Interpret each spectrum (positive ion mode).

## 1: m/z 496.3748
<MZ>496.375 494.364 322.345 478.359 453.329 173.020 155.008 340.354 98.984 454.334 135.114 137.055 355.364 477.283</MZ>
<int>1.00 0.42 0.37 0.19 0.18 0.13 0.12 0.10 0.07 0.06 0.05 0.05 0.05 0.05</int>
<ann>"C25H55NO6P+ (precursor)" "" "C22H44N+" "C25H53NO5P+ (H2O lost)" "C23H50O6P+ (C2H5N lost)" "C3H10O6P+" "" "C22H46NO+" "H4O4P+" "" "" "" "" ""</ann>
-> Ion formula probably C25H55NO6P+. A better scan would help confirm this. Retention 9.6 min.

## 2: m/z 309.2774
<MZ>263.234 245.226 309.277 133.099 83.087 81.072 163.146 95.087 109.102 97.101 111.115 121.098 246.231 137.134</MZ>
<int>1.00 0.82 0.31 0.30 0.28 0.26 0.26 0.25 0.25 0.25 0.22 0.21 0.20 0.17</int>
<ann>"C18H31O+ (C2H6O lost)" "C18H29+ (C2H8O2 lost)" "C20H37O2+ (precursor)" "C10H13+" "C6H11+" "" "C12H19+" "" "C8H13+" "C7H13+" "C8H15+" "" "" ""</ann>
-> Ion C20H37O2+, likely [M+H]+ of C20H36O2; structure open. Class: Fatty Acyls. Retention 9.9 min.

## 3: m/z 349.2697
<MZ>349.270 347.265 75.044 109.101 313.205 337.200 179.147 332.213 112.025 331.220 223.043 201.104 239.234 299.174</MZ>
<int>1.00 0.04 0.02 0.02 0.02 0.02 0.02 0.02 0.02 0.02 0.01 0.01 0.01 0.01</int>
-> Ion formula probably C20H38NaO3+. Another ion of the same compound would help confirm this. Retention 9.7 min.

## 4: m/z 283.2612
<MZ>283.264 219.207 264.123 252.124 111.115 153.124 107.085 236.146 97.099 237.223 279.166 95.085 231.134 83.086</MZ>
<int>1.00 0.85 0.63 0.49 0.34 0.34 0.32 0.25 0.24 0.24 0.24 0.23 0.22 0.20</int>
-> Ion formula probably C18H35O2+. Retention 9.6 min.

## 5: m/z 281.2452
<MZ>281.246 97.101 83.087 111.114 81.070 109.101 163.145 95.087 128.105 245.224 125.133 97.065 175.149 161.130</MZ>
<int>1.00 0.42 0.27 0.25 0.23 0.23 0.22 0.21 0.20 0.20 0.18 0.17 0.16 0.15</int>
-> Ion formula probably C18H33O2+. Retention 9.7 min.

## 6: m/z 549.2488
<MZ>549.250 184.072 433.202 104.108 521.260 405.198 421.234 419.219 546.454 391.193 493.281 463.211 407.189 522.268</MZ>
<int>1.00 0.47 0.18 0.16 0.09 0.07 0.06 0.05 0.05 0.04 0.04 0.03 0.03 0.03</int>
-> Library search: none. No confident formula. Fragments with one fitting formula: 104.108 C5H14NO+. Often a marker: 104.108 (choline); isomers are possible. Retention 9.5 min.

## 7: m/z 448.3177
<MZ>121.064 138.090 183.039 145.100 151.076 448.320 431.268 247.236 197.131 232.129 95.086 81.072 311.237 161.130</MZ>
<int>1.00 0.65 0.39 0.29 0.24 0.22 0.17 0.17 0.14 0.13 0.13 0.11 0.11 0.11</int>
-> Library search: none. No confident formula. Fragments with one fitting formula: 95.086 C7H11+. Retention 9.5 min.

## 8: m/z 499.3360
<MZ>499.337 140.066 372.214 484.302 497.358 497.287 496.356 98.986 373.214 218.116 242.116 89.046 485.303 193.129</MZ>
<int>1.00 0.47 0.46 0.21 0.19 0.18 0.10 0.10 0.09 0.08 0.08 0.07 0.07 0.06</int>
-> Ion formula probably C29H48NaO5+. Another ion of the same compound would help confirm this. Retention 10.0 min.

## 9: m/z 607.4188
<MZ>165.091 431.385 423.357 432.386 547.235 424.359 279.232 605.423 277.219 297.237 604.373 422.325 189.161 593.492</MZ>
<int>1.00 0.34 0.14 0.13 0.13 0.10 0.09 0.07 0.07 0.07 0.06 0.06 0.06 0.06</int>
<ann>"C10H13O2+" "C29H51O2+" "C30H47O+" "" "" "" "C18H31O2+" "" "" "" "" "" "C14H21+" ""</ann>
-> Ion formula probably C35H59O8+. Retention 9.5 min.

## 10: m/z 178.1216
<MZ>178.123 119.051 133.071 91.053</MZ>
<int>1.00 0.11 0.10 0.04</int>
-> Ion formula probably C11H16NO+. Retention 9.6 min.

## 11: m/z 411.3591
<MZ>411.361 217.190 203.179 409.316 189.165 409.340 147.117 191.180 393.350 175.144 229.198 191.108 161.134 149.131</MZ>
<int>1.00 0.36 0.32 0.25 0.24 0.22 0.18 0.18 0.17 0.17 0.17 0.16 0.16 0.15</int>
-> Ion formula probably C29H47O+. Retention 9.9 min.

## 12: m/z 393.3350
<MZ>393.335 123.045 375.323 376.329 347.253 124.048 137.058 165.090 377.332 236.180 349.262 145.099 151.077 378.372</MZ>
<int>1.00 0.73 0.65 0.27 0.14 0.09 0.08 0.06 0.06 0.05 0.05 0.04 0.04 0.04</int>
<ann>"C25H45O3+ (precursor)" "" "C25H43O2+ (H2O lost)" "" "" "" "C8H9O2+" "C10H13O2+" "" "" "" "" "" ""</ann>
-> Ion formula probably C25H45O3+. A better scan would help confirm this. Retention 9.8 min.

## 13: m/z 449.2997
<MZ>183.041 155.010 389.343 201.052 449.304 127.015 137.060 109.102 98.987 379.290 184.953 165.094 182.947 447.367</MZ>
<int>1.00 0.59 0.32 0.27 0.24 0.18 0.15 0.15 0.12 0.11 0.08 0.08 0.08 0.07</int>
<ann>"C5H12O5P+" "C3H8O5P+" "" "" "C23H46O6P+ (precursor)" "C2H8O4P+" "C8H9O2+" "C8H13+" "" "" "" "" "" ""</ann>
-> A weak lead: LPA O-20:2, C23H45O6P, [M+H]+. A better scan would help confirm this. Retention 10.0 min.

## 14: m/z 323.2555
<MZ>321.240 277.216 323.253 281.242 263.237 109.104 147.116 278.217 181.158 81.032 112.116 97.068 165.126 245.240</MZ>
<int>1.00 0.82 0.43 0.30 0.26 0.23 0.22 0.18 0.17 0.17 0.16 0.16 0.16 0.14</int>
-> Ion formula probably C20H35O3+. Retention 9.9 min.

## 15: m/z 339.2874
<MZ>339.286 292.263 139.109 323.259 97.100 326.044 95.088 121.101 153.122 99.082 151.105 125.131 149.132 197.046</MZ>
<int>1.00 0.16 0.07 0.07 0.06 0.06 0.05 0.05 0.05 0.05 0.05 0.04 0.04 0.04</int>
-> Ion formula probably C21H39O3+. Retention 9.8 min.

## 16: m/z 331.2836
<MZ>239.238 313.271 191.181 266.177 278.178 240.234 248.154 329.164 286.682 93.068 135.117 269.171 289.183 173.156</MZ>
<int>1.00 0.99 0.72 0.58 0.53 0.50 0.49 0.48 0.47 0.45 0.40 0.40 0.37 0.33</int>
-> Ion formula probably C19H39O4+. Some main peaks are unassigned, so the spectrum may be mixed. Retention 9.6 min.

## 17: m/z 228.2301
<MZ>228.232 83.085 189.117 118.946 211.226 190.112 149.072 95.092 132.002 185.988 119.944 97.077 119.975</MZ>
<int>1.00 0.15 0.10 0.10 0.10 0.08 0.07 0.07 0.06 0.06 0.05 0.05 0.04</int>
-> Ion formula probably C14H30NO+. A better scan would help confirm this. Retention 9.7 min.

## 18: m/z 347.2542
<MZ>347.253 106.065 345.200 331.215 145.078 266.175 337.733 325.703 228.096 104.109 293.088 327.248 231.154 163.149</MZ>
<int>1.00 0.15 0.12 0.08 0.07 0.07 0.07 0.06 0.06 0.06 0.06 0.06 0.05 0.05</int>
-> Ion formula probably C22H35O3+. A better scan would help confirm this. Retention 9.5 min.

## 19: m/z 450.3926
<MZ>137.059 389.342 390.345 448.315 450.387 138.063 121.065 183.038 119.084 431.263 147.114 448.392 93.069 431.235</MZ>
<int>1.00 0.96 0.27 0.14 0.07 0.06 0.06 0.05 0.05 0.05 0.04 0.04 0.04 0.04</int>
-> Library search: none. Ranked ion formulas (unconfirmed): C28H52NO3+, score 0.71. The first would be C28H51NO3 as [M+H]+. Assuming C28H52NO3+: fragment formulas: 389.342 C26H45O2+, 137.059 C8H9O2+, 121.065 C8H9O+, 119.084 C9H11+. Retention 9.6 min.

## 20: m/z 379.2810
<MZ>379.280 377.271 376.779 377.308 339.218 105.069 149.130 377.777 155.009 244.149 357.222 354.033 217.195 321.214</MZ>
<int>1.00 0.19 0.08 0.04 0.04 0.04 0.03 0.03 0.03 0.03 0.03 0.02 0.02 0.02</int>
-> Ion formula probably C21H40NaO4+. A better scan would help confirm this. Retention 9.8 min.

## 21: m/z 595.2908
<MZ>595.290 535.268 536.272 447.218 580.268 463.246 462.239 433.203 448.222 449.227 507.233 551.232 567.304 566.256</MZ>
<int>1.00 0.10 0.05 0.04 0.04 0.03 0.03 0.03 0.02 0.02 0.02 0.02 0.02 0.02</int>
<ann>"C35H39N4O5+ (precursor)" "C33H35N4O3+ (C2H4O2 lost)" "" "" "" "" "" "" "" "" "C31H31N4O3+ (C4H8O2 lost)" "" "" ""</ann>
-> Ion formula probably C35H39N4O5+. A better scan would help confirm this. Retention 9.5 min.

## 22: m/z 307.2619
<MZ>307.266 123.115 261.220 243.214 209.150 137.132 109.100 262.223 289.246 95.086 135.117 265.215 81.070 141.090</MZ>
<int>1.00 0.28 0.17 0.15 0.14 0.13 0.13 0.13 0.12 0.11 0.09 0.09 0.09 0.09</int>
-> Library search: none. No confident formula. Mass differences fit C3H6 to 265.215, C2H6O to 261.220. Fragments with one fitting formula: 137.132 C10H17+, 135.117 C10H15+, 95.086 C7H11+, 81.070 C6H9+. Retention 9.5 min.

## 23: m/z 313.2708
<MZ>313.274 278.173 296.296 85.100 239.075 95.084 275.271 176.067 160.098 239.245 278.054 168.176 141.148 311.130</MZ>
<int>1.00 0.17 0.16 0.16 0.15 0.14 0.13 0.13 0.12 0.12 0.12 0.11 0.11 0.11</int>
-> Ion formula probably C19H37O3+. A better scan would help confirm this. Retention 9.5 min.

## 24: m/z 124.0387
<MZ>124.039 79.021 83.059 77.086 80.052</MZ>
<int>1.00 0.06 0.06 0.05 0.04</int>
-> Ion formula probably C6H6NO2+. Retention 9.5 min.

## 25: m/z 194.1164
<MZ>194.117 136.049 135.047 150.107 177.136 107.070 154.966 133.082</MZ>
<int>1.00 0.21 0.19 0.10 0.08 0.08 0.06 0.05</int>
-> Ion formula probably C11H16NO2+. Retention 9.7 min.

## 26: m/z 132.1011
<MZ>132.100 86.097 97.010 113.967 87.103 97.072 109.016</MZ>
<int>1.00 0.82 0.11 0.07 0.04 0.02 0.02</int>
<ann>"C6H14NO2+ (precursor)" "C5H12N+ (CH2O2 lost)" "" "" "" "" ""</ann>
-> [M+H]+ of C6H13NO2; a weak lead is Leucine, CC(C)CC(N)C(=O)O or something close to it. Class: Carboxylic acids and derivatives. Retention 9.7 min.
Chance of each structure for C6H13NO2 [M+H]+: Leucine, CC(C)CC(N)C(=O)O (59%); Isoleucine, CCC(C)C(N)C(=O)O (6%); something else (35%)

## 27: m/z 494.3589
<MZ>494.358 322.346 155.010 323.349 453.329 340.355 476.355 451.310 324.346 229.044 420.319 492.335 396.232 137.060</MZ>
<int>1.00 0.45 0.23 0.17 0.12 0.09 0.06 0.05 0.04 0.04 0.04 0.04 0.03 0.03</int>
<ann>"C25H53NO6P+ (precursor)" "C22H44N+" "C3H8O5P+" "" "C23H50O6P+ (C2H3N lost)" "C22H46NO+" "" "" "" "" "C22H47NO4P+ (C3H6O2 lost)" "" "" "C8H9O2+"</ann>
-> Ion C25H53NO6P+, likely [M+H]+ of C25H52NO6P; structure open. Class: Glycerophospholipids. Retention 9.7 min.

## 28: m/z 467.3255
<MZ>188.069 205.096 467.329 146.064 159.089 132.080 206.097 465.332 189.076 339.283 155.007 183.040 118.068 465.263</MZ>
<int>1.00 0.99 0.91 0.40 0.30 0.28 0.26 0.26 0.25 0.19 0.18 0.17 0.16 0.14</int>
<ann>"C11H10NO2+" "C11H13N2O2+" "C29H43N2O3+ (precursor)" "" "C10H11N2+" "C9H10N+" "" "" "" "" "" "" "" ""</ann>
-> Probably FA 18:2 amide of tryptophan, C29H42N2O3, as [M+H]+. Retention 9.6 min.

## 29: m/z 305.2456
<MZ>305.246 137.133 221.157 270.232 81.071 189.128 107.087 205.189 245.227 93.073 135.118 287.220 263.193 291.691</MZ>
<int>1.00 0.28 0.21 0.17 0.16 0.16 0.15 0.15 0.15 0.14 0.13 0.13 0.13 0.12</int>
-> Composition C20H33O2+; not identified further. Retention 9.8 min.

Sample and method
Organism: Mus musculus
Instrument: maXis
Study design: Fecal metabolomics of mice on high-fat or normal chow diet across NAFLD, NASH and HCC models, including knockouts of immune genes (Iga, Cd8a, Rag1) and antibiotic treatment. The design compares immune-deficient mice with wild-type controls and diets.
Sample metadata: extract: ethanol-water (9:1); material: feces; method: reverse phase C18, ESI positive, maXis Impact HD; strain: C57Bl/6; treatment: normal chow diet; time: 2 months; antibiotics: none
Dataset: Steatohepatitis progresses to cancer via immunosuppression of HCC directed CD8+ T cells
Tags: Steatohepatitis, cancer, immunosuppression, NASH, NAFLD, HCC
